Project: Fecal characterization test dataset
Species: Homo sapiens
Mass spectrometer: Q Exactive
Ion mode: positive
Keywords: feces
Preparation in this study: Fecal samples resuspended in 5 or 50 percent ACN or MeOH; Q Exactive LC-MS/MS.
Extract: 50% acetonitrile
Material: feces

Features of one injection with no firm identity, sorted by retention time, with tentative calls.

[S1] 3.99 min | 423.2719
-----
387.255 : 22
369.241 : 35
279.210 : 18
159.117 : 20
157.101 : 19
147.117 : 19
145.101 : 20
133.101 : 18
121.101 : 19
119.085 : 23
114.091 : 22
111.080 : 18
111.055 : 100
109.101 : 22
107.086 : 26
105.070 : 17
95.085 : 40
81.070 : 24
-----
Precursor loses 3 H2O to 369.241. Small ions: 159.117 C12H15+, 157.101 C12H13+, 147.117 C11H15+, 145.101 C11H13+, 133.101 C10H13+, 121.101 C9H13+, 119.085 C9H11+, 114.091 C6H12NO+, 111.080 C7H11O+, 111.055 C5H7N2O+, 109.101 C8H13+, 107.086 C8H11+, 105.070 C8H9+, 95.085 C7H11+, 81.070 C6H9+.

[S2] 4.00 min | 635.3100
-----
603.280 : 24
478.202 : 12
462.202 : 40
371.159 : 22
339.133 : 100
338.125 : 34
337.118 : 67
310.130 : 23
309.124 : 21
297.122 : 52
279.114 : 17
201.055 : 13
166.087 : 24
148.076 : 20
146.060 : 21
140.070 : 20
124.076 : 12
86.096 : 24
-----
C34H43N4O8+; most likely C34H42N4O8 as [M+H]+. No structure assigned. Likely class: Tetrapyrroles and derivatives.
Chance of each structure for C34H42N4O8 [M+H]+: 0.12 CCC1=C(C)C(Cc2[nH]c(C3c4[nH]c(CC5NC(=O)C(C)=C5CCO)c(C)c4C(=O)C3C(=O)OC)c(CCC(=O)O)c2C)NC1=O (in silico); 0.88 none of these
Fragment ions: 603.280 = C33H39N4O7+ (CH4O lost); 478.202 = C31H28NO4+ (C3H15N3O4 lost); 462.202 = C26H28N3O5+ (C8H15NO3 lost); 371.159 = C20H23N2O5+; 339.133 = C19H19N2O4+; 338.125 = C16H20NO7+; 337.118 = C19H17N2O4+; 310.130 = C18H18N2O3+•; 309.124 = C18H17N2O3+; 297.122 = C17H17N2O3+; 279.114 = C17H15N2O2+; 201.055 = C12H9O3+; 166.087 = C9H12NO2+; 148.076 = C9H10NO+; 146.060 = C9H8NO+; 140.070 = C7H10NO2+; 124.076 = C7H10NO+; 86.096 = C5H12N+

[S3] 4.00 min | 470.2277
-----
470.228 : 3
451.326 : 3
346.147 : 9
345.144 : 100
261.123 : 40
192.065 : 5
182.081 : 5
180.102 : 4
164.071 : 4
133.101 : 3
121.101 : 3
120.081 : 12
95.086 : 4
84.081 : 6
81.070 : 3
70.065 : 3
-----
Small ions: 120.081 C8H10N+, 84.081 C5H10N+. Ranked ion formulas (unconfirmed): C25H32N3O6+ 0.26.

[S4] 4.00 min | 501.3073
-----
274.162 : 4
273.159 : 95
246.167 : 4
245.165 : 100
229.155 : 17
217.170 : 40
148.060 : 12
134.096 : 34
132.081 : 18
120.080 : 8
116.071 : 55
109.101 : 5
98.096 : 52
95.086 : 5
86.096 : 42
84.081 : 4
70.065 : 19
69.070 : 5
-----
Small ions: 134.096 C9H12N+, 132.081 C9H10N+, 120.080 C8H10N+, 116.071 C5H10NO2+, 98.096 C6H12N+, 95.086 C7H11+, 86.096 C5H12N+, 70.065 C4H8N+. Possible markers: 86.096 (leucine or isoleucine immonium), 70.065 (proline immonium).

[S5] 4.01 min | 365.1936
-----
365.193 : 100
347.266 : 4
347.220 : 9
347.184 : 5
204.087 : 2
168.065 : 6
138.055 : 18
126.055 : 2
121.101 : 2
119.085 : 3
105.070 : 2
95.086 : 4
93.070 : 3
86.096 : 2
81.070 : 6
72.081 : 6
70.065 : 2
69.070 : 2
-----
Precursor loses H2O to 347.184. Small ions: 138.055 C7H8NO2+, 126.055 C6H8NO2+, 121.101 C9H13+, 119.085 C9H11+, 105.070 C8H9+, 95.086 C7H11+, 93.070 C7H9+, 86.096 C5H12N+, 81.070 C6H9+, 72.081 C4H10N+, 70.065 C4H8N+, 69.070 C5H9+.

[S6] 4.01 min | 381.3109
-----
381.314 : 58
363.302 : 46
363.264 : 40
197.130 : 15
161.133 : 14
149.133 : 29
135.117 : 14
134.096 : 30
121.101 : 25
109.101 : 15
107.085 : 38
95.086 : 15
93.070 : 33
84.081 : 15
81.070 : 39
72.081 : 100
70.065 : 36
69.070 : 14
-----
Ion formula probably C22H41N2O3+.
Fragment ions: 381.314 = C22H41N2O3+ (precursor); 161.133 = C12H17+; 149.133 = C11H17+; 135.117 = C10H15+; 134.096 = C9H12N+; 121.101 = C9H13+; 109.101 = C8H13+; 107.085 = C8H11+; 95.086 = C7H11+; 93.070 = C7H9+; 84.081 = C5H10N+; 81.070 = C6H9+; 72.081 = C4H10N+; 70.065 = C4H8N+; 69.070 = C5H9+

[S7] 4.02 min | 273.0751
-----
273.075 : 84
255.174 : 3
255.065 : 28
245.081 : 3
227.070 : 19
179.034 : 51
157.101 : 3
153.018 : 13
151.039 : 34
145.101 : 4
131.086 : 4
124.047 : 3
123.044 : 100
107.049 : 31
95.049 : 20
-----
Tentatively BIDD:ER0071, O=C1c2c(O)cc(O)cc2OCC1c1ccc(O)cc1 (C15H12O5, [M+H]+). Likely class: Isoflavonoids.
Chance of each structure for C15H12O5 [M+H]+: 0.52 BIDD:ER0071, O=C1c2c(O)cc(O)cc2OCC1c1ccc(O)cc1; 0.18 6-Hydroxydihydrodaidzein, O=C1c2cc(O)c(O)cc2OCC1c1ccc(O)cc1; 0.05 8-Hydroxydihydrodaidzein, O=C1c2ccc(O)c(O)c2OCC1c1ccc(O)cc1; 0.04 7,8-dihydroxy-3-(4-hydroxyphenyl)-3,4-dihydrochromen-2-one, O=C1Oc2c(ccc(O)c2O)CC1c1ccc(O)cc1; 0.21 none of these
Fragment ions: 273.075 = C15H13O5+ (precursor); 255.065 = C15H11O4+ (H2O lost); 227.070 = C14H11O3+ (CH2O2 lost); 179.034 = C9H7O4+ (C6H6O lost); 153.018 = C7H5O4+ (C8H8O lost); 151.039 = C8H7O3+ (C7H6O2 lost); 123.044 = C7H7O2+ (C8H6O3 lost); 107.049 = C7H7O+ (C8H6O4 lost); 95.049 = C6H7O+ (C9H6O4 lost)

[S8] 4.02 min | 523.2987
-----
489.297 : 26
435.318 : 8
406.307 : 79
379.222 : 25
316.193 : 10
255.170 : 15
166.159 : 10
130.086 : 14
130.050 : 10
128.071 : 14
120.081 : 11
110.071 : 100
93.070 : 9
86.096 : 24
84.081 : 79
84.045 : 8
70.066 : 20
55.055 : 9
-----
Small ions: 166.159 C11H20N+, 130.086 C6H12NO2+, 130.050 C5H8NO3+, 128.071 C6H10NO2+, 120.081 C8H10N+, 110.071 C5H8N3+, 93.070 C7H9+, 86.096 C5H12N+, 84.081 C5H10N+, 84.045 C4H6NO+, 70.066 C4H8N+, 55.055 C4H7+. Possible markers: 110.071 (histidine immonium), 86.096 (leucine or isoleucine immonium), 84.081 (lysine or pipecolate immonium).

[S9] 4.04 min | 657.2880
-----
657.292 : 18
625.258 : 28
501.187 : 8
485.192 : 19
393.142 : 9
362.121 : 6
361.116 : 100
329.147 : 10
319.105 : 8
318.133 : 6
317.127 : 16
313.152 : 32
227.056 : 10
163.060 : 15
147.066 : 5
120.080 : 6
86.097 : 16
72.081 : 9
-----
C34H42N4NaO8+; most likely C34H42N4O8 as [M+Na]+. No structure assigned. Likely class: Tetrapyrroles and derivatives.
Chance of each structure for C34H42N4O8 [M+Na]+: 0.16 CCC1=C(C)C(Cc2[nH]c(C3c4[nH]c(CC5NC(=O)C(C)=C5CCO)c(C)c4C(=O)C3C(=O)OC)c(CCC(=O)O)c2C)NC1=O (in silico); 0.84 none of these
Fragment ions: 657.292 = C34H42N4NaO8+ (precursor); 393.142 = C20H22N2NaO5+; 318.133 = C17H20NO5+; 317.127 = C18H18N2NaO2+; 313.152 = C16H22N2NaO3+; 163.060 = C6H11O5+; 120.080 = C8H10N+; 86.097 = C5H12N+; 72.081 = C4H10N+

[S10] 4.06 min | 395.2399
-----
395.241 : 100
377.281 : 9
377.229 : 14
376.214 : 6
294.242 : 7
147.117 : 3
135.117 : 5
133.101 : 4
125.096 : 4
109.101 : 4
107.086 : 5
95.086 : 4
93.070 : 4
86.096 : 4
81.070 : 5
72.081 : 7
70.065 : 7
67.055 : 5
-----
Precursor loses H2O to 377.229. Small ions: 147.117 C11H15+, 135.117 C10H15+, 133.101 C10H13+, 125.096 C8H13O+, 109.101 C8H13+, 107.086 C8H11+, 95.086 C7H11+, 93.070 C7H9+, 86.096 C5H12N+, 81.070 C6H9+, 72.081 C4H10N+, 70.065 C4H8N+, 67.055 C5H7+. Possible markers: 86.096 (leucine or isoleucine immonium), 70.065 (proline immonium).

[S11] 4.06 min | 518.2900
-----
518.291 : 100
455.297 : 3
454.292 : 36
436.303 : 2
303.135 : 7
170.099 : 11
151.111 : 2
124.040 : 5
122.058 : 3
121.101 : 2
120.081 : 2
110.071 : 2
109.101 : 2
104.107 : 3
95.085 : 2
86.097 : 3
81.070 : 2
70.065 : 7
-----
Tentatively CC(CCC(=O)NCCS(C)=O)C1CCC2C3C(=O)CC4CC(O)CCC4(C)C3CC(O)C12C (C27H45NO5S, [M+Na]+). Likely class: Steroids and steroid derivatives. This ion alone may not settle the call.
Fragment ions: 518.291 = C27H45NNaO5S+ (precursor); 454.292 = C26H41NNaO4+ (CH4OS lost); 436.303 = C23H43NNaO5+ (C4H2S lost); 170.099 = C9H16NS+; 124.040 = C6H6NO2+; 122.058 = C5H9NNaO+; 121.101 = C9H13+; 120.081 = C8H10N+; 109.101 = C8H13+; 104.107 = C5H14NO+; 95.085 = C7H11+; 86.097 = C5H12N+; 81.070 = C6H9+; 70.065 = C4H8N+

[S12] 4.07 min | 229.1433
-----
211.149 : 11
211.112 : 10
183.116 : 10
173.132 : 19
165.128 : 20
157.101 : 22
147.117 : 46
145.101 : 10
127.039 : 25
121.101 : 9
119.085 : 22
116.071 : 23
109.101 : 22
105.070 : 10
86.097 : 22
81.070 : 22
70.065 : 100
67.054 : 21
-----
Precursor loses CH2O2 + H2O to 165.128. Small ions: 165.128 C11H17O+, 127.039 C6H7O3+, 121.101 C9H13+, 109.101 C8H13+, 86.097 C5H12N+, 81.070 C6H9+, 70.065 C4H8N+, 67.054 C5H7+. Possible markers: 86.097 (leucine or isoleucine immonium), 70.065 (proline immonium).

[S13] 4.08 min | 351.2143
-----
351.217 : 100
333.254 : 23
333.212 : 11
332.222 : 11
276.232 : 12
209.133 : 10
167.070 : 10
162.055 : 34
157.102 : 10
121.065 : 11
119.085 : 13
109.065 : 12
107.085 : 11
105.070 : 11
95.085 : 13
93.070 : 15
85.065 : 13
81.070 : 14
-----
Small ions: 157.102 C12H13+, 121.065 C8H9O+, 119.085 C9H11+, 109.065 C7H9O+, 107.085 C8H11+, 105.070 C8H9+, 95.085 C7H11+, 93.070 C7H9+, 85.065 C5H9O+, 81.070 C6H9+.

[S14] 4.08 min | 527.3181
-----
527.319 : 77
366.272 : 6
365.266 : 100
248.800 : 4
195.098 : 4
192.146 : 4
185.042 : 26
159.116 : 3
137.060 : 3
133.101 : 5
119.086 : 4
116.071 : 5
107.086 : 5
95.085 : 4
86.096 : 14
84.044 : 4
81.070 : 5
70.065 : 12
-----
Precursor loses C6H10O5 to 365.266. Small ions: 86.096 C5H12N+, 70.065 C4H8N+.

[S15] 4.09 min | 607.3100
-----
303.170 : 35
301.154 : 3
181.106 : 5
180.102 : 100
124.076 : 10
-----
Ion formula probably C33H43N4O7+.
Fragment ions: 303.170 = C17H23N2O3+; 180.102 = C10H14NO2+; 124.076 = C7H10NO+

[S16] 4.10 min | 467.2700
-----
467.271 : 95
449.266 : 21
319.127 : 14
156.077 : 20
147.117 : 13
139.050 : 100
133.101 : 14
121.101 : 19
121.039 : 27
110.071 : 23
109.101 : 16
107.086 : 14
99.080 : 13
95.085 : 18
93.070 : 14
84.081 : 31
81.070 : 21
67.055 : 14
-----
Small ions: 156.077 C6H10N3O2+, 147.117 C11H15+, 139.050 C6H7N2O2+, 133.101 C10H13+, 121.101 C9H13+, 110.071 C5H8N3+, 109.101 C8H13+, 107.086 C8H11+, 99.080 C6H11O+, 95.085 C7H11+, 93.070 C7H9+, 84.081 C5H10N+, 81.070 C6H9+, 67.055 C5H7+. Possible markers: 110.071 (histidine immonium), 84.081 (lysine or pipecolate immonium).

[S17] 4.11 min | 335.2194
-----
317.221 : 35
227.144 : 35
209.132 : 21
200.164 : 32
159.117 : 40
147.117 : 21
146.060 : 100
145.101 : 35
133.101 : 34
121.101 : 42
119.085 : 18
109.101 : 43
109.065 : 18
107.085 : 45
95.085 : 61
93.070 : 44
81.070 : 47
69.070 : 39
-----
Ion formula probably C18H32NaO4+. This ion alone may not settle the call.
Fragment ions: 159.117 = C12H15+ (C6H17NaO4 lost); 147.117 = C11H15+ (C7H17NaO4 lost); 145.101 = C11H13+ (C7H19NaO4 lost); 133.101 = C10H13+; 121.101 = C9H13+; 119.085 = C9H11+; 109.101 = C8H13+; 109.065 = C7H9O+; 107.085 = C8H11+; 95.085 = C7H11+; 93.070 = C7H9+; 81.070 = C6H9+; 69.070 = C5H9+

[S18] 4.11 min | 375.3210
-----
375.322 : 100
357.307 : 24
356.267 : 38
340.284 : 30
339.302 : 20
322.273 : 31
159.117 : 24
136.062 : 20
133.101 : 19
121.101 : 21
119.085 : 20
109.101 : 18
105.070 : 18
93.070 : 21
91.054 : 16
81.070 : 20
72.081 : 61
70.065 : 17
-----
C20H43N2O4+; most likely C20H42N2O4 as [M+H]+. No structure assigned.
Chance of each structure for C20H42N2O4 [M+H]+: 0.17 NCCCCNC(=O)CCCCCCCC(O)C(O)CCCCCCO (in silico); 0.83 none of these
Fragment ions: 375.322 = C20H43N2O4+ (precursor); 340.284 = C20H38NO3+ (H2O + NH3 lost); 339.302 = C20H39N2O2+ (2 H2O lost); 322.273 = C20H36NO2+ (2 H2O + NH3 lost); 159.117 = C12H15+; 133.101 = C10H13+; 121.101 = C9H13+; 119.085 = C9H11+; 109.101 = C8H13+; 105.070 = C8H9+; 93.070 = C7H9+; 91.054 = C7H7+; 81.070 = C6H9+; 72.081 = C4H10N+; 70.065 = C4H8N+

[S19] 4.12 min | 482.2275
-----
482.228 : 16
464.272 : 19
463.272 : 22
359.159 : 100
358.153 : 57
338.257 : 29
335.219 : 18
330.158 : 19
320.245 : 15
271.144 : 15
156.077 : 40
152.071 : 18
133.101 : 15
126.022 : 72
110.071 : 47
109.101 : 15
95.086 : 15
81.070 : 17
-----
Ion formula probably C26H32N3O6+. May be an in-source fragment.
Fragment ions: 482.228 = C26H32N3O6+ (precursor); 359.159 = C19H23N2O5+ (C7H9NO lost); 358.153 = C19H22N2O5+•; 330.158 = C18H22N2O4+•; 271.144 = C16H19N2O2+; 156.077 = C6H10N3O2+; 152.071 = C8H10NO2+; 133.101 = C10H13+; 110.071 = C5H8N3+; 109.101 = C8H13+; 95.086 = C7H11+; 81.070 = C6H9+

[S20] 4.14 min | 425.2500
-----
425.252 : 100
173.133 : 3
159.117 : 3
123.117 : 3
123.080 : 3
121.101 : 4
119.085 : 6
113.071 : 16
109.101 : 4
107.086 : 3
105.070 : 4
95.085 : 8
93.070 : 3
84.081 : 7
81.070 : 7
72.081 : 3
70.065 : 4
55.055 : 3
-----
Small ions: 159.117 C12H15+, 123.117 C9H15+, 121.101 C9H13+, 119.085 C9H11+, 113.071 C5H9N2O+, 109.101 C8H13+, 107.086 C8H11+, 105.070 C8H9+, 95.085 C7H11+, 93.070 C7H9+, 84.081 C5H10N+, 81.070 C6H9+, 72.081 C4H10N+, 70.065 C4H8N+, 55.055 C4H7+. Possible markers: 84.081 (lysine or pipecolate immonium), 70.065 (proline immonium). Ranked ion formulas (unconfirmed): C19H33N6O5+ 0.22.

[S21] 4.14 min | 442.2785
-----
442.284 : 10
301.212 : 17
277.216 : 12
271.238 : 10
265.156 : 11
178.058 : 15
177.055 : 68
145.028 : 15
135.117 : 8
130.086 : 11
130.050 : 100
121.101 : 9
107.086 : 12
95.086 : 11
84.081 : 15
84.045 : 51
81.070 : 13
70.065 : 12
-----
Ion formula probably C23H40NO7+.
Fragment ions: 442.284 = C23H40NO7+ (precursor); 277.216 = C18H29O2+ (C5H11NO5 lost); 177.055 = C10H9O3+; 145.028 = C9H5O2+; 135.117 = C10H15+; 130.086 = C6H12NO2+; 130.050 = C5H8NO3+; 121.101 = C9H13+; 107.086 = C8H11+; 95.086 = C7H11+; 84.081 = C5H10N+; 84.045 = C4H6NO+; 81.070 = C6H9+; 70.065 = C4H8N+

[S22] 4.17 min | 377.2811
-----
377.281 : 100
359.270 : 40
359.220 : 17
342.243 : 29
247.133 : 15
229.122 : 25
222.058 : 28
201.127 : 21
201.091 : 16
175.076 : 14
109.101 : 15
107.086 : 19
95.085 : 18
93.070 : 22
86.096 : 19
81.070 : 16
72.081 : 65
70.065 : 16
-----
Small ions: 109.101 C8H13+, 107.086 C8H11+, 95.085 C7H11+, 93.070 C7H9+, 86.096 C5H12N+, 81.070 C6H9+, 72.081 C4H10N+, 70.065 C4H8N+. Possible markers: 86.096 (leucine or isoleucine immonium), 70.065 (proline immonium).

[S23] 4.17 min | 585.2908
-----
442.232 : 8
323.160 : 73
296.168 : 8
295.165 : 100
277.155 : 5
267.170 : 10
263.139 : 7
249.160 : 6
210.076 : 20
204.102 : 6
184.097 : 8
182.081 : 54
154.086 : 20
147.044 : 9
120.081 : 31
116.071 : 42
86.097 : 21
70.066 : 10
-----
C30H41N4O8+; most likely C30H40N4O8 as [M+H]+. No structure assigned.
Fragment ions: 442.232 = C24H32N3O5+ (C6H9NO3 lost); 323.160 = C16H23N2O5+; 295.165 = C15H23N2O4+; 277.155 = C15H21N2O3+; 267.170 = C14H23N2O3+; 263.139 = C14H19N2O3+; 249.160 = C14H21N2O2+; 210.076 = C10H12NO4+; 204.102 = C12H14NO2+; 184.097 = C9H14NO3+; 182.081 = C9H12NO3+; 154.086 = C8H12NO2+; 147.044 = C9H7O2+; 120.081 = C8H10N+; 116.071 = C5H10NO2+; 86.097 = C5H12N+; 70.066 = C4H8N+

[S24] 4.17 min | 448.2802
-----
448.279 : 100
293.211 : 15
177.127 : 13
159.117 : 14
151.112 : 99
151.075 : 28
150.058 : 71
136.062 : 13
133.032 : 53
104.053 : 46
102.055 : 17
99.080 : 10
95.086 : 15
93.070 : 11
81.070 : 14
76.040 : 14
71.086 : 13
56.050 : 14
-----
Small ions: 159.117 C12H15+, 151.112 C10H15O+, 136.062 C5H6N5+, 102.055 C4H8NO2+, 99.080 C6H11O+, 95.086 C7H11+, 93.070 C7H9+, 81.070 C6H9+, 76.040 C2H6NO2+, 71.086 C5H11+, 56.050 C3H6N+.

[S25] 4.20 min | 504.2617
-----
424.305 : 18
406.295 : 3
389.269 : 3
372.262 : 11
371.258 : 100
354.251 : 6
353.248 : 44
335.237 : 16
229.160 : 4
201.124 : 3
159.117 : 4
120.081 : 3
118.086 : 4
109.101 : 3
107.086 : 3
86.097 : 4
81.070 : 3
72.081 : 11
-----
C24H42NO8S+; most likely C24H38O8S as [M+NH4]+. No structure assigned.
